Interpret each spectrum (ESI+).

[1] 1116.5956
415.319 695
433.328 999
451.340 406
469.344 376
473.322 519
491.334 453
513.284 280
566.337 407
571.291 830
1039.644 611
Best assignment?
Best ion formula, uncertain: C58H95NNaO14S2+. This ion alone may not settle the call. Observed at 263 s.

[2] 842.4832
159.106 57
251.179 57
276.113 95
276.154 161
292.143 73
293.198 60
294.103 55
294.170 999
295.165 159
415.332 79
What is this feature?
[2M+NH4]+ of C18H37O8P; best candidate, uncertain: bis(2-butoxyethyl) 2-(4-oxobutoxy)ethyl phosphate, CCCCOCCOP(=O)(OCCOCCCC)OCCOCCCC=O. This ion alone may not settle the call. Observed at 356 s.
Peak assignments: 295.165: C13H28O5P+ | 294.170: C16H24NO4+

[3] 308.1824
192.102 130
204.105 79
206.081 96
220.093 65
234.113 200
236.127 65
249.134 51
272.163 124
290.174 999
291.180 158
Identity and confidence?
Neutral losses: H2O to 290.174, 2 H2O to 272.163. Candidate ion formulas, none certain: C17H26NO4+, score 0.85. Top candidate: [M+H]+ of C17H25NO4. Assuming C17H26NO4+: main product ions: 290.174 C17H24NO3+, 272.163 C17H22NO2+, 236.127 C13H18NO3+, 234.113 C13H16NO3+, 206.081 C11H12NO3+, 192.102 C11H14NO2+. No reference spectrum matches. Observed at 354 s.

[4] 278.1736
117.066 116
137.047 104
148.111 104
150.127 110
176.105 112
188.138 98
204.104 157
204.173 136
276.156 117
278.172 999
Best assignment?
C16H24NO3+; most likely C16H23NO3 as [M+H]+. No structure assigned. Observed at 319 s.

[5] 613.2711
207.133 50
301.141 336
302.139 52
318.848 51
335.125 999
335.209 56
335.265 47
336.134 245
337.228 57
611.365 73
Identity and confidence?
Best ion formula, uncertain: C30H47KNaO9+. This ion alone may not settle the call. Observed at 381 s.
Peak assignments: 337.228: C22H34K+

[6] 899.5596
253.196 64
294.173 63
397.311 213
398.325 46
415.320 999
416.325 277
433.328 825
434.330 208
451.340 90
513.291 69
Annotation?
Best ion formula, uncertain: C42H84NaO18+. This ion alone may not settle the call. Observed at 266 s.
Peak assignments: 513.291: C23H45O12+ | 397.311: C27H41O2+ | 253.196: C19H25+

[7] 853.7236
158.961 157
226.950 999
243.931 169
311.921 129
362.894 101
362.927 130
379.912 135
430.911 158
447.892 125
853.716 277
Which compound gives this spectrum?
Best ion formula, uncertain: C55H97O6+. A better scan would help confirm this. Some main peaks are unassigned, so the spectrum may be mixed. Observed at 719 s.

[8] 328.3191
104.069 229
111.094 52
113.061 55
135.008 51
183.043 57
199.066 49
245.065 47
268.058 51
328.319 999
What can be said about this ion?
Ion formula C20H42NO2+; adduct and structure open. A better scan would help confirm this. Observed at 367 s.

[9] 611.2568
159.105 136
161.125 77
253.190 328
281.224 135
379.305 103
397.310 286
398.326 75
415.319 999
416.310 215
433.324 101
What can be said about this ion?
Best ion formula, uncertain: C29H48KO9S+. This ion alone may not settle the call. Observed at 235 s.
Peak assignments: 415.319: C27H43O3+

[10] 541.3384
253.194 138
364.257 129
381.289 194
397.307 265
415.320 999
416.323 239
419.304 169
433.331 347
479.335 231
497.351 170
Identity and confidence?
Best ion formula, uncertain: C29H50NO6S+. What was isolated is the M+1 isotope of that ion. Observed at 264 s.

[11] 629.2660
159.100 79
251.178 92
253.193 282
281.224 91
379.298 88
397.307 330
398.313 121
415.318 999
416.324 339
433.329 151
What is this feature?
Best ion formula, uncertain: C27H49O12S2+. Some main peaks are unassigned, so the spectrum may be mixed. Observed at 234 s.

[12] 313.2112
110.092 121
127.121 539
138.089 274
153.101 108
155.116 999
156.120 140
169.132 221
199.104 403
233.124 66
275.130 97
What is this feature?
Small ions: 127.121 C7H15N2+. No formula scored well. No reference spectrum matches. Observed at 291 s.

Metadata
Source given for the study: animalia
Mass spectrometer: maXis
Preparation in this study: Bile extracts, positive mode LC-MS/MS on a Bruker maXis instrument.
Material: bile
Method: positive mode LC-MS/MS, maXis
Study: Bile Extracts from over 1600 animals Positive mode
Keywords: Bile Acids, Animals, Bile Salts
